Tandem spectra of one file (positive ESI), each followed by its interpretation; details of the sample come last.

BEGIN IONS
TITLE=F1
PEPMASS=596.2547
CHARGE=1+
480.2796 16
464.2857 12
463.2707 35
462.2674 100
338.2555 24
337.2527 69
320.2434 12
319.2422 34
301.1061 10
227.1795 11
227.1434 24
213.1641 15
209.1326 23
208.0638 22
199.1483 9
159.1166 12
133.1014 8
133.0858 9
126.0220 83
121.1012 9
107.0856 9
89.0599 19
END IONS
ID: [M+H]+ of C26H45NO10S2; a weak lead is 3-Sulfocholyltaurine, CC(CCC(=O)NCCS(=O)(=O)O)C1CCC2C3C(O)CC4CC(OS(=O)(=O)O)CCC4(C)C3CC(O)C12C or something close to it. Likely class: Steroids and steroid derivatives. RT 207 s.
Peak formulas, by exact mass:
89.0599 C4H9O2+
107.0856 C8H11+
121.1012 C9H13+
126.0220 C2H8NO3S+
133.0858 C6H13O3+
133.1014 C10H13+
159.1166 C12H15+
199.1483 C15H19+
208.0638 C7H14NO4S+
209.1326 C16H17+
213.1641 C16H21+
227.1434 C16H19O+
227.1795 C17H23+
319.2422 C24H31+
337.2527 C24H33O+
462.2674 C22H40NO9+
Chance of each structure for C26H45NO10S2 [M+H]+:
3-Sulfocholyltaurine, CC(CCC(=O)NCCS(=O)(=O)O)C1CCC2C3C(O)CC4CC(OS(=O)(=O)O)CCC4(C)C3CC(O)C12C 40%
CC(CCC(=O)NCCS(=O)(=O)O)C1CCC2C3C(OS(=O)(=O)O)CC4CC(O)CCC4(C)C3CC(O)C12C 13%
CC(CCC(=O)NCCS(=O)(=O)O)C1CCC2C3C(OS(=O)(=O)O)C(O)C4CC(O)CCC4(C)C3CCC12C 6%
something else 41%

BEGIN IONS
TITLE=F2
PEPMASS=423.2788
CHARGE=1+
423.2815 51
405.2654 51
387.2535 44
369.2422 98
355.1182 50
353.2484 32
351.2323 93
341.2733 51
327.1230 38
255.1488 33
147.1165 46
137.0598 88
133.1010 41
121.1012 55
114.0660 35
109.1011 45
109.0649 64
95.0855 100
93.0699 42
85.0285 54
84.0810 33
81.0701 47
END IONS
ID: Low-mass fragments fit 147.1165 C11H15+, 133.1010 C10H13+, 121.1012 C9H13+, 109.1011 C8H13+, 95.0855 C7H11+, 93.0699 C7H9+, 85.0285 C4H5O2+, 84.0810 C5H10N+, 81.0701 C6H9+. Formula candidates: C22H39N4O2S+ 0.08. RT 207 s.

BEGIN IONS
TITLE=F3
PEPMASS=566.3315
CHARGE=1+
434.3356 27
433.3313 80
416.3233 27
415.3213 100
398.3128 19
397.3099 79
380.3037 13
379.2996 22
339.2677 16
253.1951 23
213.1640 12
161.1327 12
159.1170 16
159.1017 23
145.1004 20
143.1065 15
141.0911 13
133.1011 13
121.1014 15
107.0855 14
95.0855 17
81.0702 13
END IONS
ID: Best ion formula, uncertain: C27H52NO9S+. RT 207 s.

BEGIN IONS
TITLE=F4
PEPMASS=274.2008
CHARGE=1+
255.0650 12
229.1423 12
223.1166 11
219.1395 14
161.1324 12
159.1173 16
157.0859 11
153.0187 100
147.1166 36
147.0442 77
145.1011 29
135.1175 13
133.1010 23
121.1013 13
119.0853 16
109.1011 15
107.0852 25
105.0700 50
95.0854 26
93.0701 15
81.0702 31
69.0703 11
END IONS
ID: Best ion formula, uncertain: C14H28NO4+. RT 208 s.
Peak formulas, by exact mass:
69.0703 C5H9+
81.0702 C6H9+
93.0701 C7H9+
95.0854 C7H11+
105.0700 C8H9+
107.0852 C8H11+
109.1011 C8H13+
119.0853 C9H11+
121.1013 C9H13+
133.1010 C10H13+
135.1175 C10H15+
145.1011 C11H13+
147.1166 C11H15+
157.0859 C8H13O3+
159.1173 C12H15+
161.1324 C12H17+
229.1423 C12H21O4+ (loss of C2H7N)

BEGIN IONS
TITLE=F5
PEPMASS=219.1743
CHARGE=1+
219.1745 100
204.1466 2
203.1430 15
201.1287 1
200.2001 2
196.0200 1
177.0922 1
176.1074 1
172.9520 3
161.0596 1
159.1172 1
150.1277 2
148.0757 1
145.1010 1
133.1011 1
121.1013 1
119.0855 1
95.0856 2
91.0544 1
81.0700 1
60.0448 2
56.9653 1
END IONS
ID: Composition C15H23O+; not identified further. A better scan would help confirm this. RT 209 s.
Peak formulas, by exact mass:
81.0700 C6H9+
91.0544 C7H7+
95.0856 C7H11+
119.0855 C9H11+
121.1013 C9H13+ (loss of C6H10O)
133.1011 C10H13+ (loss of C5H10O)
145.1010 C11H13+ (loss of C4H10O)
159.1172 C12H15+ (loss of C3H8O)
203.1430 C14H19O+ (loss of CH4)
219.1745 C15H23O+ (precursor)
Chance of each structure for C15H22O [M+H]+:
Buddledin C, C=C1CCC=C(C)C(=O)CC2C1CC2(C)C 6%
Nootkatone, C=C(C)C1CCC2=CC(=O)CC(C)C2(C)C1 5%
Solavetivone, C=C(C)C1CCC2(C1)C(C)=CC(=O)CC2C 3%
something else 86%

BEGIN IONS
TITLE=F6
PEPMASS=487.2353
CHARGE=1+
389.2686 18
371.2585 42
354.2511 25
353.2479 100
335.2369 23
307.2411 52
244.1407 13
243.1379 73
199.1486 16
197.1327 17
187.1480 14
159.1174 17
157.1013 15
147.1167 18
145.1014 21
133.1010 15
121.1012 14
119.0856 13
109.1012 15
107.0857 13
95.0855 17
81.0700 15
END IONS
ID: C24H39O8S+; most likely C24H38O8S as [M+H]+. No structure assigned. RT 209 s.
Peak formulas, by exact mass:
81.0700 C6H9+
95.0855 C7H11+
107.0857 C8H11+
109.1012 C8H13+
119.0856 C9H11+
121.1012 C9H13+
133.1010 C10H13+
145.1014 C11H13+
147.1167 C11H15+
157.1013 C12H13+
159.1174 C12H15+
187.1480 C14H19+
197.1327 C15H17+
199.1486 C15H19+
243.1379 C16H19O2+
307.2411 C23H31+
389.2686 C24H37O4+ (loss of H2O4S)

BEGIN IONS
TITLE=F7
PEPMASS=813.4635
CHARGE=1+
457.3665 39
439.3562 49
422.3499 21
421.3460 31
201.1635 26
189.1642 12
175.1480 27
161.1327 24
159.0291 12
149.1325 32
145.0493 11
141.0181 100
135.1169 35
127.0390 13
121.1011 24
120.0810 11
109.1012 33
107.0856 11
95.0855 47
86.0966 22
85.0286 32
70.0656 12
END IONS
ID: Low-mass fragments fit 161.1327 C12H17+, 149.1325 C11H17+, 135.1169 C10H15+, 121.1011 C9H13+, 120.0810 C8H10N+, 109.1012 C8H13+, 107.0856 C8H11+, 95.0855 C7H11+, 86.0966 C5H12N+, 85.0286 C4H5O2+, 70.0656 C4H8N+. RT 209 s.

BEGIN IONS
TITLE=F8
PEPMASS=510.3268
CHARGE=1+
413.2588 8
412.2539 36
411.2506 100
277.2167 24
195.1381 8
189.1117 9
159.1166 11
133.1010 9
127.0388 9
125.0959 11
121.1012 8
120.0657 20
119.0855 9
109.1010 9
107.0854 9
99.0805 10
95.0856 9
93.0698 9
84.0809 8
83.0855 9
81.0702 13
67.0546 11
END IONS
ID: Composition C24H48NO10+; not identified further. A better scan would help confirm this. RT 210 s.
Peak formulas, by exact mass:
67.0546 C5H7+
81.0702 C6H9+
83.0855 C6H11+
93.0698 C7H9+
95.0856 C7H11+
99.0805 C6H11O+
107.0854 C8H11+
109.1010 C8H13+
119.0855 C9H11+
121.1012 C9H13+
125.0959 C8H13O+
127.0388 C6H7O3+
133.1010 C10H13+
159.1166 C12H15+
189.1117 C9H17O4+
195.1381 C12H19O2+
277.2167 C18H29O2+

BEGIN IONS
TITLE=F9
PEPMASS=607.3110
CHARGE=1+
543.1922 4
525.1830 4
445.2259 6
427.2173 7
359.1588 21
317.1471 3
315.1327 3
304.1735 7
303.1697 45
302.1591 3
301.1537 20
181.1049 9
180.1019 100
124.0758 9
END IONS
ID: C33H43N4O7+; most likely C33H42N4O7 as [M+H]+. No structure assigned. RT 210 s.
Peak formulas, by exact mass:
124.0758 C7H10NO+
180.1019 C10H14NO2+
301.1537 C17H21N2O3+
303.1697 C17H23N2O3+
359.1588 C19H23N2O5+

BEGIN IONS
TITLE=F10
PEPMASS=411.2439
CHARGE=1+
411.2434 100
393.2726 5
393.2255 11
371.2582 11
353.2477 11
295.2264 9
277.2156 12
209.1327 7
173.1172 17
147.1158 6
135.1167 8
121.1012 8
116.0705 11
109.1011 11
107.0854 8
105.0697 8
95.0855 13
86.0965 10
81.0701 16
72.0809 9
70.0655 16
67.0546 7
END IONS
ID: Low-mass fragments fit 135.1167 C10H15+, 121.1012 C9H13+, 116.0705 C5H10NO2+, 109.1011 C8H13+, 107.0854 C8H11+, 105.0697 C8H9+, 95.0855 C7H11+, 86.0965 C5H12N+, 81.0701 C6H9+, 72.0809 C4H10N+, 70.0655 C4H8N+, 67.0546 C5H7+. RT 211 s.

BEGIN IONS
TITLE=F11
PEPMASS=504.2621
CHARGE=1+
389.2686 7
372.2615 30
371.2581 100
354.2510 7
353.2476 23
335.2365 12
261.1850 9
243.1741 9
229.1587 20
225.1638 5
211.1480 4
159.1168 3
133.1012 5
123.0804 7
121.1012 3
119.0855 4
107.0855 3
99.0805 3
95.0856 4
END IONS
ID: Composition C24H42NO8S+; not identified further. RT 211 s.

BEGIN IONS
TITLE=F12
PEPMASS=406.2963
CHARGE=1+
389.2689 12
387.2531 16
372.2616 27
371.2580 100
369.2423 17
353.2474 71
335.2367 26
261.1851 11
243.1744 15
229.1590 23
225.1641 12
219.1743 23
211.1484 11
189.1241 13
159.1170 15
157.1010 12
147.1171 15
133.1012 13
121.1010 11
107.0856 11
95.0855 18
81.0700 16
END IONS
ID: C24H40NO4+; most likely C24H36O4 as [M+NH4]+. No structure assigned. Likely class: Steroids and steroid derivatives. A better scan would help confirm this. RT 211 s.
Peak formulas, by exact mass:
81.0700 C6H9+
95.0855 C7H11+
107.0856 C8H11+
121.1010 C9H13+
133.1012 C10H13+
147.1171 C11H15+
157.1010 C12H13+
159.1170 C12H15+
211.1484 C16H19+
219.1743 C15H23O+
229.1590 C16H21O+
243.1744 C17H23O+
261.1851 C17H25O2+
335.2367 C24H31O+ (loss of H9NO3)
353.2474 C24H33O2+ (loss of 2 H2O + NH3)
371.2580 C24H35O3+ (loss of H2O + NH3)
389.2689 C24H37O4+ (loss of NH3)
Chance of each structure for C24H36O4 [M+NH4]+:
3,12-Diketocholanic acid, CC(CCC(=O)O)C1CCC2C3CCC4CC(=O)CCC4(C)C3CC(=O)C12C 36%
3,6-Diketocholanic acid, CC(CCC(=O)O)C1CCC2C3CC(=O)C4CC(=O)CCC4(C)C3CCC12C 4%
something else 60%

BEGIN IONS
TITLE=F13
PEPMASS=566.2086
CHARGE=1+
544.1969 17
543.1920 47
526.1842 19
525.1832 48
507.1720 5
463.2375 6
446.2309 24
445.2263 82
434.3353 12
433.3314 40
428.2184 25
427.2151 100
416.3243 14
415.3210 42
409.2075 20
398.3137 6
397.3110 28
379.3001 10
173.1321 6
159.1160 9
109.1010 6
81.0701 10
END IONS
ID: Best ion formula, uncertain: C31H33O10+. The selected precursor is its M+1 isotope peak. RT 212 s.

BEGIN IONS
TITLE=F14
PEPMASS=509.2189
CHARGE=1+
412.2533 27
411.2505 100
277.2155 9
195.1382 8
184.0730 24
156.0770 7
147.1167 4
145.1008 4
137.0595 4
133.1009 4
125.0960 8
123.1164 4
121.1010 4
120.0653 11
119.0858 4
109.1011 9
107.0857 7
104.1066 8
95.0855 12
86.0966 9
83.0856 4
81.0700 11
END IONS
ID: C24H38NaO8S+; most likely C24H38O8S as [M+Na]+. No structure assigned. A better scan would help confirm this. RT 212 s.
Peak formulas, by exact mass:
81.0700 C6H9+
83.0856 C6H11+
95.0855 C7H11+
107.0857 C8H11+
109.1011 C8H13+
119.0858 C9H11+
121.1010 C9H13+
123.1164 C9H15+
125.0960 C8H13O+
133.1009 C10H13+
137.0595 C8H9O2+
145.1008 C11H13+
147.1167 C11H15+
184.0730 C9H12O4+•
195.1382 C12H19O2+
411.2505 C24H36NaO4+ (loss of H2O4S)
Chance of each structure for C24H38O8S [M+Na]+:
CC(CCC(=O)O)C1CCC2C3C(O)CC4CC(OS(=O)(=O)O)CCC4(C)C3CC(=O)C12C (in silico) 12%
CC(CCC(=O)O)C1CCC2C3C(OS(=O)(=O)O)CC4CC(=O)CCC4(C)C3CC(O)C12C 11%
CC(CCC(=O)O)C1CCC2C3C(=O)CC4CC(O)CCC4(C)C3CC(OS(=O)(=O)O)C12C (in silico) 3%
something else 74%

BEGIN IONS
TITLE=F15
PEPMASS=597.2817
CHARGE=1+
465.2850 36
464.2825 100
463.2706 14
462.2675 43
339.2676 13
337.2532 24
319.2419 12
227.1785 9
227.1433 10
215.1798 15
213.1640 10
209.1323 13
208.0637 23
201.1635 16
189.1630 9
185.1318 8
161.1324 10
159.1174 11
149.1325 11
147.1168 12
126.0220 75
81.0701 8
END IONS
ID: [M+NH4]+ of C26H45NO9S2; a weak lead is Taurochenodeoxycholic acid 3-sulfate, CC(CCC(=O)NCCS(=O)(=O)O)C1CCC2C3C(O)CC4CC(OS(=O)(=O)O)CCC4(C)C3CCC12C or something close to it. RT 213 s.
Peak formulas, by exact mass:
81.0701 C6H9+
126.0220 C2H8NO3S+
147.1168 C11H15+
149.1325 C11H17+
159.1174 C12H15+
161.1324 C12H17+
185.1318 C14H17+
189.1630 C14H21+
201.1635 C15H21+
208.0637 C7H14NO4S+
213.1640 C16H21+
215.1798 C16H23+
227.1433 C16H19O+
227.1785 C17H23+
339.2676 C24H35O+
462.2675 C22H40NO9+
464.2825 C22H42NO9+
Chance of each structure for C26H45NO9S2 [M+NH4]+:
Taurochenodeoxycholic acid 3-sulfate, CC(CCC(=O)NCCS(=O)(=O)O)C1CCC2C3C(O)CC4CC(OS(=O)(=O)O)CCC4(C)C3CCC12C 18%
Taurochenodeoxycholic acid 7-sulfate, CC(CCC(=O)NCCS(=O)(=O)O)C1CCC2C3C(OS(=O)(=O)O)CC4CC(O)CCC4(C)C3CCC12C 4%
something else 78%

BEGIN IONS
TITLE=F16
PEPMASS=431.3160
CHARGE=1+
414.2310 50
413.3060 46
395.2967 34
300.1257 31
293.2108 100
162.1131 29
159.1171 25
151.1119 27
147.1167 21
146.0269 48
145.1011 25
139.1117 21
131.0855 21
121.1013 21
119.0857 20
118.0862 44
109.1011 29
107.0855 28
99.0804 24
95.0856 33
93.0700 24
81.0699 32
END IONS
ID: C27H43O4+; most likely C27H42O4 as [M+H]+. No structure assigned. RT 213 s.
Peak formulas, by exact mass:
81.0699 C6H9+
93.0700 C7H9+
95.0856 C7H11+
99.0804 C6H11O+
107.0855 C8H11+
109.1011 C8H13+
119.0857 C9H11+
121.1013 C9H13+
131.0855 C10H11+
139.1117 C9H15O+
145.1011 C11H13+
147.1167 C11H15+
151.1119 C10H15O+
159.1171 C12H15+
293.2108 C18H29O3+
395.2967 C27H39O2+ (loss of 2 H2O)
413.3060 C27H41O3+ (loss of H2O)

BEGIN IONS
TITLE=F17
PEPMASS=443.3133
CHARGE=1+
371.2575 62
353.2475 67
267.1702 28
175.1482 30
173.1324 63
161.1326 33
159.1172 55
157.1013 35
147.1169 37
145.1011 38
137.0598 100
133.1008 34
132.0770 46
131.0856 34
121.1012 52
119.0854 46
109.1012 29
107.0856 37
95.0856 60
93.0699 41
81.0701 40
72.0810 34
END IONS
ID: Low-mass fragments fit 173.1324 C13H17+, 161.1326 C12H17+, 159.1172 C12H15+, 157.1013 C12H13+, 147.1169 C11H15+, 145.1011 C11H13+, 133.1008 C10H13+, 131.0856 C10H11+, 121.1012 C9H13+, 119.0854 C9H11+, 109.1012 C8H13+, 107.0856 C8H11+, 95.0856 C7H11+, 93.0699 C7H9+, 81.0701 C6H9+, 72.0810 C4H10N+. RT 215 s.

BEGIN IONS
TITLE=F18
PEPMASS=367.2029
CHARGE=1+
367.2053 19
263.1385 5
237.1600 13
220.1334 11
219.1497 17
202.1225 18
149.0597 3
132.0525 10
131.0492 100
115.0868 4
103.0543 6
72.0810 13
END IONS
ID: C22H27N2O3+; most likely C22H26N2O3 as [M+H]+. No structure assigned. RT 216 s.
Peak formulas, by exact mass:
72.0810 C4H10N+
103.0543 C8H7+
131.0492 C9H7O+
202.1225 C13H16NO+
219.1497 C13H19N2O+
220.1334 C13H18NO2+
237.1600 C13H21N2O2+
263.1385 C14H19N2O3+
367.2053 C22H27N2O3+ (precursor)
Chance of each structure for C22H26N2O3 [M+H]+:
O=C(C=Cc1ccccc1)NCCCCNC(=O)CCc1ccc(O)cc1 (in silico) 13%
O=C(C=Cc1ccccc1)NCCCCNC(=O)C(O)Cc1ccccc1 (in silico) 5%
something else 82%

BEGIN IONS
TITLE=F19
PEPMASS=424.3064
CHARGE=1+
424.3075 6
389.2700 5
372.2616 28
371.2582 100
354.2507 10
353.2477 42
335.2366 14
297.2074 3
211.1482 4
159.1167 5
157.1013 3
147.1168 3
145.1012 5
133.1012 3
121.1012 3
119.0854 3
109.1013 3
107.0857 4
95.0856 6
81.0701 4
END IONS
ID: Likely 3-Dehydrocholic acid, CC(CCC(=O)O)C1CCC2C3C(O)CC4CC(=O)CCC4(C)C3CC(O)C12C or a close isomer (C24H38O5, [M+NH4]+). Likely class: Steroids and steroid derivatives. RT 217 s.
Peak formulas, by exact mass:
81.0701 C6H9+
95.0856 C7H11+
145.1012 C11H13+
159.1167 C12H15+
211.1482 C16H19+
335.2366 C24H31O+ (loss of H11NO4)
353.2477 C24H33O2+ (loss of H9NO3)
371.2582 C24H35O3+ (loss of 2 H2O + NH3)
389.2700 C24H37O4+ (loss of H2O + NH3)
424.3075 C24H42NO5+ (precursor)
Chance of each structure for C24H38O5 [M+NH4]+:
3-Dehydrocholic acid, CC(CCC(=O)O)C1CCC2C3C(O)CC4CC(=O)CCC4(C)C3CC(O)C12C 39%
something else 61%

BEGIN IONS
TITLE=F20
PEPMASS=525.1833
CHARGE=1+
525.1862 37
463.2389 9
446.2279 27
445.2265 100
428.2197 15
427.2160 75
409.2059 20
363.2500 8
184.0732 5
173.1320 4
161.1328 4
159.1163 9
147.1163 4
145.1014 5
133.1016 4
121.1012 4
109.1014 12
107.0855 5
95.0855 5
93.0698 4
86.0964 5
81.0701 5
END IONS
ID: Precursor loses SO3 to 445.2265. Low-mass fragments fit 159.1163 C12H15+, 109.1014 C8H13+, 107.0855 C8H11+, 86.0964 C5H12N+. RT 217 s.

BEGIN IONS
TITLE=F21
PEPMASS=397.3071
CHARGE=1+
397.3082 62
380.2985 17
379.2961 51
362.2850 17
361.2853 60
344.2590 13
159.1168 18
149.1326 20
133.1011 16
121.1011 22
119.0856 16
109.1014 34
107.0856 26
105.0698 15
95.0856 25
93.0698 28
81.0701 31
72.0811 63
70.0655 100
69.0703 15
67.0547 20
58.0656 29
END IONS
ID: Precursor loses H2O to 379.2961, 2 H2O to 361.2853. Formula candidates: C22H41N2O4+ 0.88. If right, neutral C22H40N2O4, [M+H]+. Under C22H41N2O4+: peaks explained: 379.2961 C22H39N2O3+, 361.2853 C22H37N2O2+, 344.2590 C22H34NO2+, 159.1168 C12H15+, 149.1326 C11H17+, 133.1011 C10H13+, 121.1011 C9H13+, 119.0856 C9H11+, 109.1014 C8H13+, 107.0856 C8H11+, 105.0698 C8H9+, 95.0856 C7H11+, 93.0698 C7H9+, 81.0701 C6H9+, 72.0811 C4H10N+, 70.0655 C4H8N+, 69.0703 C5H9+, 67.0547 C5H7+, 58.0656 C3H8N+. RT 218 s.

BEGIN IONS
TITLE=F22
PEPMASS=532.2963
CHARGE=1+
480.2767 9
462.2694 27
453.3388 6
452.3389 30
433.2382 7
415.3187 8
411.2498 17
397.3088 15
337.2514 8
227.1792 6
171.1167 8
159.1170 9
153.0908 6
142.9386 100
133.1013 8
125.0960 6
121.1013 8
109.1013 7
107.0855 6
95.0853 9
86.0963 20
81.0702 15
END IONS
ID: Precursor loses SO3 to 452.3389. Low-mass fragments fit 171.1167 C13H15+, 159.1170 C12H15+, 133.1013 C10H13+, 121.1013 C9H13+, 109.1013 C8H13+, 107.0855 C8H11+, 95.0853 C7H11+, 86.0963 C5H12N+, 81.0702 C6H9+. RT 218 s.

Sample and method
Species: Mus musculus
MS platform: Q Exactive
Preparation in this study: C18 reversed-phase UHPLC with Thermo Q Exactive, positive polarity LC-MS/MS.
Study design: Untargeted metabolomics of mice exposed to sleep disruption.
This injection: strain: C57BL/6N; treatment: sleep disruption (group not specified); method: C18 reversed-phase UHPLC, positive mode, Q Exactive
Study: ONR MouseStudy
Tags: Sleep disruption
MassIVE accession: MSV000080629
